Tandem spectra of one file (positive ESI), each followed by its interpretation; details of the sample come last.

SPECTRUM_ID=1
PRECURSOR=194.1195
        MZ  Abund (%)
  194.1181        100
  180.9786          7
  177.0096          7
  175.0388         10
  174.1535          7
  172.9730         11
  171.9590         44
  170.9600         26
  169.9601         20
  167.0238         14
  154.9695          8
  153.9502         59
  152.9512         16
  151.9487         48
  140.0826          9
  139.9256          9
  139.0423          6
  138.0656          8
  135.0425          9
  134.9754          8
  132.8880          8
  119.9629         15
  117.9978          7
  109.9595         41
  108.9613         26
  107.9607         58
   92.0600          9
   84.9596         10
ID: Reads as inorganic or metal-containing ion. A better scan would help confirm this. tR 4.8 min.

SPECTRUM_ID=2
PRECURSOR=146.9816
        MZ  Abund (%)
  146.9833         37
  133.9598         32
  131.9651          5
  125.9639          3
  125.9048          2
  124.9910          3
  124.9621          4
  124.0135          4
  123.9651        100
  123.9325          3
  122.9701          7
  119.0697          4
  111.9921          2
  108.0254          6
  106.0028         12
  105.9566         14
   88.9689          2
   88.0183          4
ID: Reads as inorganic or metal-containing ion. tR 4.8 min.

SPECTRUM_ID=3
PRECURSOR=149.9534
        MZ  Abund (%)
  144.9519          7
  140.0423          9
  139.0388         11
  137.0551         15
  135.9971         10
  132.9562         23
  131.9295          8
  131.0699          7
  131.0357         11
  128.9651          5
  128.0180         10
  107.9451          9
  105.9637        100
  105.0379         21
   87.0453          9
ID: Mass differences fit CO2 to 105.9637. tR 4.9 min.

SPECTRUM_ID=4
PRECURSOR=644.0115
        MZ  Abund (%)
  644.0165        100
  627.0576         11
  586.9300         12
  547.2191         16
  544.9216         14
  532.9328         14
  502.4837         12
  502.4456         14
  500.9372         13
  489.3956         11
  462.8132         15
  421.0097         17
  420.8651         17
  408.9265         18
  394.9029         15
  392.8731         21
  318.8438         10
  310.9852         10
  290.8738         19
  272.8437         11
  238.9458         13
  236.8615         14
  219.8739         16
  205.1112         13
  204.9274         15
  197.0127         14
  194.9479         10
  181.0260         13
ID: Reads as inorganic or metal-containing ion. tR 4.9 min.

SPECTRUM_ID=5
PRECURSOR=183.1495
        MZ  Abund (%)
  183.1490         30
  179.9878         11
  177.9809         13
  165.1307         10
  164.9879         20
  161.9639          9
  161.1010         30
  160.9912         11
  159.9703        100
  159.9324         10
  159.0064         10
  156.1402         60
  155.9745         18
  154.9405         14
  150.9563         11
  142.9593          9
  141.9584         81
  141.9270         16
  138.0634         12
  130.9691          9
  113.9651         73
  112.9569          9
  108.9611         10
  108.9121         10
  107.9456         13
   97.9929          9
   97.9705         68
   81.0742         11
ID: The ion is C10H19N2O+. A better scan would help confirm this. Some main peaks are unassigned, so the spectrum may be mixed. tR 4.8 min.

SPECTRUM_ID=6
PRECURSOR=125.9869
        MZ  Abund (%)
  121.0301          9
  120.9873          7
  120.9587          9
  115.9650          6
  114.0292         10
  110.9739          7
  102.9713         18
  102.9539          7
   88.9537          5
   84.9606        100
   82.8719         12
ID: Reads as inorganic or metal-containing ion. A better scan would help confirm this. tR 4.9 min.

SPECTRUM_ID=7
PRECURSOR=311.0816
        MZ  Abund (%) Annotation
  311.0822        100 C12H15N4O4S+ (precursor)
  246.1145          1
  245.1045          4 C12H13N4O2+ (loss of H2O2S)
  236.0367          1
  230.0789          1
  218.0239          5 C6H8N3O4S+ (loss of C6H7N)
  173.0593          2
  158.0089          1
  157.0806          3
  157.0143          1
  156.0780         30 C6H10N3O2+ (loss of C6H5NO2S)
  156.0127         17 C6H6NO2S+ (loss of C6H9N3O2)
  155.0692          2
  154.0626          1
  141.0529          1
  127.0514          1
  126.0662          1
  110.0615          1
  109.0494          1
  108.0454          8  C6H6NO+
   93.0552          1
   92.0508          4   C6H6N+
ID: Likely Sulfadimethoxine, COc1cc(NS(=O)(=O)c2ccc(N)cc2)nc(OC)n1 (C12H14N4O4S, [M+H]+). Class: Benzene and substituted derivatives. tR 5.0 min.
Chance of each structure for C12H14N4O4S [M+H]+: Sulfadimethoxine, COc1cc(NS(=O)(=O)c2ccc(N)cc2)nc(OC)n1 (0.79); sulphamoprine, COc1cc(OC)nc(NS(=O)(=O)c2ccc(N)cc2)n1 (0.09); Sulfadoxine, COc1ncnc(NS(=O)(=O)c2ccc(N)cc2)c1OC (0.05); something else (0.07)

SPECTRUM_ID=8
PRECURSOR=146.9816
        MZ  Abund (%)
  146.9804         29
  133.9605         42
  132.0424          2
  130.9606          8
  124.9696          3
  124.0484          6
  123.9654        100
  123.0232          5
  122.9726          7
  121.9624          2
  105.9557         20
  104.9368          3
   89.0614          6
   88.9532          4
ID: Reads as inorganic or metal-containing ion. tR 5.0 min.

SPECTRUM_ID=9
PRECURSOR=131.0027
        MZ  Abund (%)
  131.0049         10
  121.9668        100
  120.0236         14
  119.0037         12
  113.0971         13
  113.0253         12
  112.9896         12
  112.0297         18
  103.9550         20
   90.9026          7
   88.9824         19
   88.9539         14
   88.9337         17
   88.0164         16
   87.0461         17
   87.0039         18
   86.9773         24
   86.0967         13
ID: No confident match or formula. tR 4.8 min.

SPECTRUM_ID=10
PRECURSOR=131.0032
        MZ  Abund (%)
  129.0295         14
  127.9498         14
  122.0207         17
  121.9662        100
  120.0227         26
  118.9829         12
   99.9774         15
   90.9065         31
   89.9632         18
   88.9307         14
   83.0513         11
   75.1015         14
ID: Reads as inorganic or metal-containing ion. tR 4.9 min.

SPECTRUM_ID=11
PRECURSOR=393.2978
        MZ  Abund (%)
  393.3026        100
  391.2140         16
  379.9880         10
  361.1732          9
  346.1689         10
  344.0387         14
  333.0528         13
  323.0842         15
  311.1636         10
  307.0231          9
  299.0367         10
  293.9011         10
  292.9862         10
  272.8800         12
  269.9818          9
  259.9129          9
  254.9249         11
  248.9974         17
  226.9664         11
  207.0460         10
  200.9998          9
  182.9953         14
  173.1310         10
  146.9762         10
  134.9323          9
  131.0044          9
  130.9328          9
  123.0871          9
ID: Best ion formula, uncertain: C22H42NaO4+. This ion alone may not settle the call. Some main peaks are unassigned, so the spectrum may be mixed. tR 4.8 min.

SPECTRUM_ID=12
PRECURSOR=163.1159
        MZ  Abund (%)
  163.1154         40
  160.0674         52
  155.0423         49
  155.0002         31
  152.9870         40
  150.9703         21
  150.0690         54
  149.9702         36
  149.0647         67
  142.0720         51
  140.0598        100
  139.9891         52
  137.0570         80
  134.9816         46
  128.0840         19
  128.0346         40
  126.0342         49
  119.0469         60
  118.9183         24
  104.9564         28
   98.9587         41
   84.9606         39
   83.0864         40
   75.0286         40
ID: Unassigned. tR 4.9 min.

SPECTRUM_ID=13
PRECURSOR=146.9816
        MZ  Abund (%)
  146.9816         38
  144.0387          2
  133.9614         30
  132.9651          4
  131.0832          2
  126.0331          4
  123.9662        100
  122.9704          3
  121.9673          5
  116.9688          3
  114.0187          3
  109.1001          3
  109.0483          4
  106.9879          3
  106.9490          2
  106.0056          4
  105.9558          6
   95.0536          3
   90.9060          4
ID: Reads as inorganic or metal-containing ion. tR 4.9 min.

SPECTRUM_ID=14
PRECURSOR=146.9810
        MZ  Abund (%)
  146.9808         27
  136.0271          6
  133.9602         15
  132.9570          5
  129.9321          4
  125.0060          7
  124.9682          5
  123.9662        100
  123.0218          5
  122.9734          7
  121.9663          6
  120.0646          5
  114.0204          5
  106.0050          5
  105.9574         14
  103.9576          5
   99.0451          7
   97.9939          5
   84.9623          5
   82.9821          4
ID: Reads as inorganic or metal-containing ion. tR 4.9 min.

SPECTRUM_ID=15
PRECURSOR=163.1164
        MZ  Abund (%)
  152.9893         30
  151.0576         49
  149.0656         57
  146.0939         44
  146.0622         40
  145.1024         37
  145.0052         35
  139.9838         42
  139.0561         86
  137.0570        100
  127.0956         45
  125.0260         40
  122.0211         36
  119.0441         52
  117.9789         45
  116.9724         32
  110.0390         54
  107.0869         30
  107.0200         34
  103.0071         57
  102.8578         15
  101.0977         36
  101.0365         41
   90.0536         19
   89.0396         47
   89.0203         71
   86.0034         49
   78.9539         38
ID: Mass differences fit 2 H2O to 127.0956. tR 5.0 min.

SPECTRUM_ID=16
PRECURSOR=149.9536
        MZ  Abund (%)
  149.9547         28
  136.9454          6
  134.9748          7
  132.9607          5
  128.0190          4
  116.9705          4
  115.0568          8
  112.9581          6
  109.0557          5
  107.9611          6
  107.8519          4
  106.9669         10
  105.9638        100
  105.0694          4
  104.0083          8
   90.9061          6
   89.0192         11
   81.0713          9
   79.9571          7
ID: Reads as inorganic or metal-containing ion. tR 4.8 min.

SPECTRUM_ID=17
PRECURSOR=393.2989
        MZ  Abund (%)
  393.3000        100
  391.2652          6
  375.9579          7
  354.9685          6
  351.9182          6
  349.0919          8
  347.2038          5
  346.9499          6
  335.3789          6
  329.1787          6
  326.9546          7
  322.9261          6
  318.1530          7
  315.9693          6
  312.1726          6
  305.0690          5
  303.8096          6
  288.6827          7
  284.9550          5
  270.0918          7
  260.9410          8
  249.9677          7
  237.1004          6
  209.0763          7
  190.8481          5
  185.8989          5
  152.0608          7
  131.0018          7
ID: Best ion formula, uncertain: C22H42NaO4+. This ion alone may not settle the call. tR 4.8 min.

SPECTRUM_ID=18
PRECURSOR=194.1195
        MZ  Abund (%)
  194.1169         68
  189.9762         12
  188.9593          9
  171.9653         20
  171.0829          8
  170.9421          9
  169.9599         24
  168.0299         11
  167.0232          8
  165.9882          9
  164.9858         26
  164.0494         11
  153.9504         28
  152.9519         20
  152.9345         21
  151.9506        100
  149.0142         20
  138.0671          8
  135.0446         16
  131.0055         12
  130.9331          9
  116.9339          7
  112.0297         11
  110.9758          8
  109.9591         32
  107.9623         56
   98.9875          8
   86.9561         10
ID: Reads as inorganic or metal-containing ion. A better scan would help confirm this. tR 4.8 min.

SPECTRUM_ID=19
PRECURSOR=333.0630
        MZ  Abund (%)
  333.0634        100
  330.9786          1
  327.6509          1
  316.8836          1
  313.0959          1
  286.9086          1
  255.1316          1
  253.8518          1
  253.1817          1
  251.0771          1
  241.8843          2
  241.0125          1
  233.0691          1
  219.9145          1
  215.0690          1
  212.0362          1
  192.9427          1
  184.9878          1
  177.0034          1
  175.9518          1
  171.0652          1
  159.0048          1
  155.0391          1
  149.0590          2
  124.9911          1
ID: The ion is C12H14N4NaO4S+. This ion alone may not settle the call. tR 5.0 min.

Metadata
Acquired on: maXis 4G
Run type: blank
Dataset: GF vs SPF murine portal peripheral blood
